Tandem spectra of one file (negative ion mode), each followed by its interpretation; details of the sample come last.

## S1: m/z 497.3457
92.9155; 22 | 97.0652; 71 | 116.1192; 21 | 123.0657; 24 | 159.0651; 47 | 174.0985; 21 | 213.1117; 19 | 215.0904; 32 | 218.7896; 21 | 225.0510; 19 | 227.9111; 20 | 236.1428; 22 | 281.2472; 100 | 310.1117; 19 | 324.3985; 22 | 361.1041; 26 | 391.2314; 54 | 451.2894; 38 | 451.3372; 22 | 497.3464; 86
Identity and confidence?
Ion formula C28H49O7-; adduct and structure open. Class: Glycerolipids. This scan alone may not settle the call. Estimated probability 0.98. tR 2.5 min. Energy setting: 35.
Peaks: m/z 97.0652 C6H9O- | m/z 123.0657 C4H11O4- | m/z 159.0651 C7H11O4- | m/z 213.1117 C11H17O4- | m/z 215.0904 C10H15O5- | m/z 281.2472 C18H33O2- | m/z 451.3372 C27H47O5- loss of CH2O2 | m/z 497.3464 C28H49O7- precursor

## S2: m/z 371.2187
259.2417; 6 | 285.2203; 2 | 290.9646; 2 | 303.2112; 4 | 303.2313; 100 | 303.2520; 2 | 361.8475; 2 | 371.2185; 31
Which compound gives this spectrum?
Formula candidates: C23H31O4- (62% of fragment height). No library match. tR 2.5 min. Energy setting: 35.

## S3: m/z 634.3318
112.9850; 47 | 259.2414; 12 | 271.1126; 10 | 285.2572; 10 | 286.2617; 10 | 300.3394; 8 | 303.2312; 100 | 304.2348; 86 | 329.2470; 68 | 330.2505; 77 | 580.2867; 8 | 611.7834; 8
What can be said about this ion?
Ion formula probably C28H54NNaO11P-. This ion alone may not settle the call. Estimated probability 0.69. The spectrum may be mixed. tR 2.5 min. Energy setting: 35.
Peaks: m/z 112.9850 C2H2NaO4-

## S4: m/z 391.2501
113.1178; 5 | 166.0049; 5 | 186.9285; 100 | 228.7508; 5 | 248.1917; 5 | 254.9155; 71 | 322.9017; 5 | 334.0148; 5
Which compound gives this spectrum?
Ion formula probably C20H39O5S-. This scan alone may not settle the call. Some main peaks are unassigned, so the spectrum may be mixed. The spectrum may be mixed. tR 2.5 min. Energy setting: 35.

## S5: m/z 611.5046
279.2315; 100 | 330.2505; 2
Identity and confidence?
Ion formula probably C40H67O4-. Estimated probability 0.85. tR 2.5 min. Energy setting: 35.
Peaks: m/z 279.2315 C18H31O2-

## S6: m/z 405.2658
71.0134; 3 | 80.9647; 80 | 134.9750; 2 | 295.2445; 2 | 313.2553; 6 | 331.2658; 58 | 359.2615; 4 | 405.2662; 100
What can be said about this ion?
Losses from the precursor: C2H2O3 to 331.2658. Formula candidates: C21H41O5S- (100% of fragment height). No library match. tR 2.5 min. Energy setting: 35.

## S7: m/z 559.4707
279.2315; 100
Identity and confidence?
Ion formula C36H63O4-; adduct and structure open. This scan alone may not settle the call. Estimated probability 0.97. tR 2.5 min. Energy setting: 35.
Peaks: m/z 279.2315 C18H31O2-

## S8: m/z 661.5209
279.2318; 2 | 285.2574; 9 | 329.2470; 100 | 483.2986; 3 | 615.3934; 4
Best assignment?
Ion formula probably C44H69O4-. Estimated probability 0.64. tR 2.6 min. Energy setting: 35.
Peaks: m/z 285.2574 C21H33- | m/z 329.2470 C22H33O2-
Possible structures for C44H70O4 [M-H]- (probability): CCC=CCC=CCC=CCC=CCC=CCCCCCC(=O)OC(C=CCC=CCC=CCCCCC)CCCCCCCC(=O)O, p=0.45 | none of these, p=0.55

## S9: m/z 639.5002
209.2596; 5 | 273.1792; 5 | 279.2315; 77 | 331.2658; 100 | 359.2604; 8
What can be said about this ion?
Ion C41H67O5-, likely [M-H]- of C41H68O5; structure open. This scan alone may not settle the call. Estimated probability 0.70. tR 2.6 min. Energy setting: 35.
Peaks: m/z 279.2315 C18H31O2- | m/z 331.2658 C22H35O2- | m/z 359.2604 C23H35O3-

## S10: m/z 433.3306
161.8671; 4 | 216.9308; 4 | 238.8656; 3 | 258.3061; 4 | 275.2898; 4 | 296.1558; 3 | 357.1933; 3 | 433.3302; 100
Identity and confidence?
Ion formula probably C27H45O4-. This scan alone may not settle the call. tR 2.6 min. Energy setting: 35.

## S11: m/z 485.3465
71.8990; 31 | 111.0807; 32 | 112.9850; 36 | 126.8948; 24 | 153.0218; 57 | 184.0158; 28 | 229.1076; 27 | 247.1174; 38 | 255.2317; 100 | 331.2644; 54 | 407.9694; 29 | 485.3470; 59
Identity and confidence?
Ion formula C27H49O7-; adduct and structure open. This scan alone may not settle the call. tR 2.6 min. Energy setting: 35.

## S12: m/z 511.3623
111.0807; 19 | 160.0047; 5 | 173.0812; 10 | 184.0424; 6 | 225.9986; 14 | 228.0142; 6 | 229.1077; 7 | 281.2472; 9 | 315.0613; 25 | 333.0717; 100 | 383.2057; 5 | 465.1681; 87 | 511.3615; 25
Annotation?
Ion formula probably C29H51O7-. Some main peaks are unassigned, so the spectrum may be mixed. The spectrum may be mixed. tR 2.6 min. Energy setting: 35.

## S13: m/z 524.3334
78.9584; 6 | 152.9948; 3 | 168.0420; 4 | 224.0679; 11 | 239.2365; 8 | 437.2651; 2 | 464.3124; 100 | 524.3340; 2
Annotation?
Ion C25H51NO8P-, likely [M+HCOO]- of C24H50NO6P; structure open. Class: Glycerophospholipids. Estimated probability 0.97. tR 2.6 min. Energy setting: 35.
Peaks: m/z 78.9584 O3P- | m/z 168.0420 C4H11NO4P- | m/z 224.0679 C7H15NO5P- | m/z 239.2365 C16H31O- | m/z 464.3124 C23H47NO6P- loss of C2H4O2 | m/z 524.3340 C25H51NO8P- precursor

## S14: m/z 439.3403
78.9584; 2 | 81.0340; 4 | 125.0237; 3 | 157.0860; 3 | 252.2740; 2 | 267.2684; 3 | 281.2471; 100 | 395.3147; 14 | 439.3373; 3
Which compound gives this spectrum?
Ion formula probably C26H47O5-. This ion alone may not settle the call. Estimated probability 0.87. tR 2.6 min. Energy setting: 35.
Peaks: m/z 81.0340 C5H5O- | m/z 281.2471 C18H33O2- | m/z 395.3147 C24H43O4- loss of C2H4O | m/z 439.3373 C26H47O5- precursor

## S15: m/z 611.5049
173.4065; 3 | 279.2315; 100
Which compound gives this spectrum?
Ion C40H67O4-, likely [M-H]- of C40H68O4; structure open. Class: Fatty Acyls. This scan alone may not settle the call. Estimated probability 0.89. tR 2.6 min. Energy setting: 35.
Peaks: m/z 279.2315 C18H31O2-
Possible structures for C40H68O4 [M-H]- (probability): CCCCCC=CCC=CCC=CC(CCCCCCCC(=O)O)OC(=O)CCCCCCCC=CCC=CCCCCC, p=0.26 | CCCCCC=CCC=CCCCCCCCC(=O)OCC=CCOC(=O)CCCCCCCC=CCC=CCCCCC, p=0.04 | CCC=CCC=CCC=CCC=CCCCCCCCCC(=O)OC(C=CCCCCCCCC)CCCCCCC(=O)O, p=0.03 | none of these, p=0.67

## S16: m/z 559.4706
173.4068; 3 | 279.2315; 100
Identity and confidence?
Ion formula C36H63O4-; adduct and structure open. This scan alone may not settle the call. Estimated probability 0.97. tR 2.6 min. Energy setting: 35.
Peaks: m/z 279.2315 C18H31O2-

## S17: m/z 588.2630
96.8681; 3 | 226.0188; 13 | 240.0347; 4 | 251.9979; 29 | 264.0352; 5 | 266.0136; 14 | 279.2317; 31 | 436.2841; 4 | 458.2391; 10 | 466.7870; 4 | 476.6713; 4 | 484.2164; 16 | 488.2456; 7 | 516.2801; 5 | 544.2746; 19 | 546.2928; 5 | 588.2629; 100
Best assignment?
Losses from the precursor: CO2 to 544.2746. Formula candidates: C27H42NO13- (84% of fragment height). Top candidate: [M-H]- of C27H43NO13. Assuming C27H42NO13-: fragment formulas: 544.2746 C26H42NO11-, 516.2801 C25H42NO10-, 484.2164 C23H34NO10-, 458.2391 C22H36NO9-, 279.2317 C18H31O2-, 266.0136 C7H8NO10-, 264.0352 C8H10NO9-, 251.9979 C6H6NO10-, 240.0347 C6H10NO9-, 226.0188 C5H8NO9-. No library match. tR 2.6 min. Energy setting: 35.

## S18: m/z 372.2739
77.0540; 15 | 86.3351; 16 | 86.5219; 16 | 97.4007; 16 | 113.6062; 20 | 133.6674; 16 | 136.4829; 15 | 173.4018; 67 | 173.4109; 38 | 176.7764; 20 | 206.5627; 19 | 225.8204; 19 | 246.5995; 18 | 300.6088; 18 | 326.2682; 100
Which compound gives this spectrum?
Ion formula probably C20H38NO5-. Some main peaks are unassigned, so the spectrum may be mixed. tR 2.6 min. Energy setting: 35.

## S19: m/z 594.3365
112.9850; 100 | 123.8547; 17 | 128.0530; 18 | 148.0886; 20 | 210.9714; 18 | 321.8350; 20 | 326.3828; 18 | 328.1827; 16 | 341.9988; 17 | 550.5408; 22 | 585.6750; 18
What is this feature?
Ion formula probably C26H54NNaO10P-. This ion alone may not settle the call. tR 2.6 min. Energy setting: 35.

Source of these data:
Sample origin: Homo sapiens
Acquired on: Obitrap ID-X Tribrid
Sample metadata: clinical group: deceased body donor; material: tibial bone; method: HILIC, negative ESI, metabolomics; time: 2-10 days (fresh, pre-placement); decomposition stage: Fresh
Study: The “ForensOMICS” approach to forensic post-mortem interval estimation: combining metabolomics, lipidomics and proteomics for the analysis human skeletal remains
